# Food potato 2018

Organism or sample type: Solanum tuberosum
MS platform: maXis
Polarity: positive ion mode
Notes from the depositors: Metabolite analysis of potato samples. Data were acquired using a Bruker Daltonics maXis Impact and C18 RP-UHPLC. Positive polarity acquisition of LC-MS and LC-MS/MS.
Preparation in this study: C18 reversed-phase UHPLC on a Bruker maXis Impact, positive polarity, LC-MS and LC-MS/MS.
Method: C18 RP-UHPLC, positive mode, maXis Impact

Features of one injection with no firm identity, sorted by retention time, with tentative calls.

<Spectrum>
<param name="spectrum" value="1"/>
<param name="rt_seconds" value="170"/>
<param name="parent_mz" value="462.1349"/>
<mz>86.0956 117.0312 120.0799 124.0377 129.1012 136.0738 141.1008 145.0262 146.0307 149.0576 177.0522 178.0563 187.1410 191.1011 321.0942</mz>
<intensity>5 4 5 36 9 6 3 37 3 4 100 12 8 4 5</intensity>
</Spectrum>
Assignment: Fragments with one fitting formula: 86.0956 C5H12N+.

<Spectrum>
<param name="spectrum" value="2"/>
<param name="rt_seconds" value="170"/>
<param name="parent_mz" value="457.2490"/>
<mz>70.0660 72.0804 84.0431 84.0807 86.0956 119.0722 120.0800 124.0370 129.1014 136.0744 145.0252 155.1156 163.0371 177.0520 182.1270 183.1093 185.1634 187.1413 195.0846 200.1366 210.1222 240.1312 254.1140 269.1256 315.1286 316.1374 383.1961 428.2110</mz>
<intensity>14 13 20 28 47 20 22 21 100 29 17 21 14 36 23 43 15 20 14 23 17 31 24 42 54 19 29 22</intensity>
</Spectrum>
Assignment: Fragments with one fitting formula: 86.0956 C5H12N+, 84.0807 C5H10N+, 72.0804 C4H10N+, 70.0660 C4H8N+. Possible markers: 86.0956 (leucine or isoleucine immonium), 84.0807 (lysine or pipecolate immonium).

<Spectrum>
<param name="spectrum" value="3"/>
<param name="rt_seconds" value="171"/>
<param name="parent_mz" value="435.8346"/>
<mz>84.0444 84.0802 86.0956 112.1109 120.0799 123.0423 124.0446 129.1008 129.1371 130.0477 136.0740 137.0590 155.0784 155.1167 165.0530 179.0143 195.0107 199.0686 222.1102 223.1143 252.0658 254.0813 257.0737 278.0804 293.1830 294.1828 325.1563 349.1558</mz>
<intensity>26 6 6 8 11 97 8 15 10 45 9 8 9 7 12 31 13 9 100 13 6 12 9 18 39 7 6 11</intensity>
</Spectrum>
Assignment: Fragments with one fitting formula: 129.1371 C7H17N2+, 112.1109 C7H14N+, 86.0956 C5H12N+, 84.0802 C5H10N+, 84.0444 C4H6NO+. Possible markers: 84.0444 (glutamate or glutamine fragment).

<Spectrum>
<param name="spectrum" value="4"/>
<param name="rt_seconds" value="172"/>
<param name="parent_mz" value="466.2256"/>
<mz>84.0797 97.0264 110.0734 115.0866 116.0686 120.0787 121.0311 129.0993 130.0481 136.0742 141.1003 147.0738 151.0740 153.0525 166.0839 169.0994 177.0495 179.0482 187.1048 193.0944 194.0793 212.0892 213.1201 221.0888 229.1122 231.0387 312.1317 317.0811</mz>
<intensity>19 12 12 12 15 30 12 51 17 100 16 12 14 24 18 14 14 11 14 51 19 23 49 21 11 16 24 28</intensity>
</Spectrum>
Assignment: C21H32N5O7+; most likely C21H31N5O7 as [M+H]+. No structure assigned. Likely class: Polypeptides. This scan alone may not settle the call. (p = 0.86).
Fragment ions: 312.1317 C12H18N5O5+ (loss of C9H14O2); 231.0387 C11H7N2O4+; 229.1122 C5H17N4O6+; 213.1201 C5H17N4O5+; 179.0482 C13H7O+; 177.0495 C5H9N2O5+; 169.0994 C13H13+; 151.0740 C9H11O2+; 115.0866 C5H11N2O+; 84.0797 C5H10N+

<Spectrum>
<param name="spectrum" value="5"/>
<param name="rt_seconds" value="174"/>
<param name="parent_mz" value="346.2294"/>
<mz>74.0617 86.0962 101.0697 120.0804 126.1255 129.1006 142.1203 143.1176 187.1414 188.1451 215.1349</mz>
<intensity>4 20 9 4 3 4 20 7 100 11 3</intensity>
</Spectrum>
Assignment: Fragments with one fitting formula: 101.0697 C4H9N2O+, 86.0962 C5H12N+. Possible markers: 86.0962 (leucine or isoleucine immonium).

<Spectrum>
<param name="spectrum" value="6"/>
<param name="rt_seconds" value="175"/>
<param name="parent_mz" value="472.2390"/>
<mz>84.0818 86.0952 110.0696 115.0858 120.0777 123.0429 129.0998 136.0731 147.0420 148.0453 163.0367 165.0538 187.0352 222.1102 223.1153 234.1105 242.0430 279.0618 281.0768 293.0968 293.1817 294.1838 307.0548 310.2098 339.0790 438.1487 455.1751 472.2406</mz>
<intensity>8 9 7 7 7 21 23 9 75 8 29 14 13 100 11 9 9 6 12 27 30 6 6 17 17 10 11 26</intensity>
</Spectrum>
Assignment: Tentatively O=C(C=Cc1ccc(O)c(O)c1)NCCCCNCCCNC(=O)CCc1ccc(O)c(O)c1 (C25H33N3O6, [M+H]+). (p = 0.54).
Chance of each structure for C25H33N3O6 [M+H]+: O=C(C=Cc1ccc(O)c(O)c1)NCCCCNCCCNC(=O)CCc1ccc(O)c(O)c1: 0.54; not listed: 0.46
Fragment ions: 472.2406 C25H34N3O6+ precursor; 310.2098 C16H28N3O3+ (loss of C9H6O3); 281.0768 C12H13N2O6+ (loss of C13H21N); 279.0618 C12H11N2O6+ (loss of C13H23N); 242.0430 C13H8NO4+; 234.1105 C13H16NO3+; 222.1102 C12H16NO3+; 187.0352 C6H7N2O5+; 165.0538 C9H9O3+; 123.0429 C7H7O2+; 115.0858 C5H11N2O+; 110.0696 C5H8N3+; 86.0952 C5H12N+; 84.0818 C5H10N+

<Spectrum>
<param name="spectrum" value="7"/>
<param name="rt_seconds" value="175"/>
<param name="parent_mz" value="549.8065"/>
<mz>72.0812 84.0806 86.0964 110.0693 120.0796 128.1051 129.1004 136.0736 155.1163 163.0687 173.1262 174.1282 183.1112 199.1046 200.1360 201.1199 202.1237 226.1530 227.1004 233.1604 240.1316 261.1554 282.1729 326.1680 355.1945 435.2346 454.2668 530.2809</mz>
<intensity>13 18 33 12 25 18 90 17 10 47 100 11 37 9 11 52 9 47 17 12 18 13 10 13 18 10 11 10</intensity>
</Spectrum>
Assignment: Fragments with one fitting formula: 86.0964 C5H12N+, 84.0806 C5H10N+, 72.0812 C4H10N+. Possible markers: 86.0964 (leucine or isoleucine immonium), 84.0806 (lysine or pipecolate immonium).

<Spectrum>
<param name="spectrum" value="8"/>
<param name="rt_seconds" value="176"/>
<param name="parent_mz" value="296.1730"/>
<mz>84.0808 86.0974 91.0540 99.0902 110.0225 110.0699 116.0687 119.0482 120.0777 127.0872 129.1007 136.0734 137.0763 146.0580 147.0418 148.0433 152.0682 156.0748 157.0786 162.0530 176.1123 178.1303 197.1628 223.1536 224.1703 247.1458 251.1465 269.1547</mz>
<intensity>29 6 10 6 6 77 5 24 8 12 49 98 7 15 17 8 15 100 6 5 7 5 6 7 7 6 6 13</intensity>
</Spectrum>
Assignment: Fragments with one fitting formula: 99.0902 C5H11N2+, 91.0540 C7H7+, 86.0974 C5H12N+, 84.0808 C5H10N+. Possible markers: 84.0808 (lysine or pipecolate immonium).
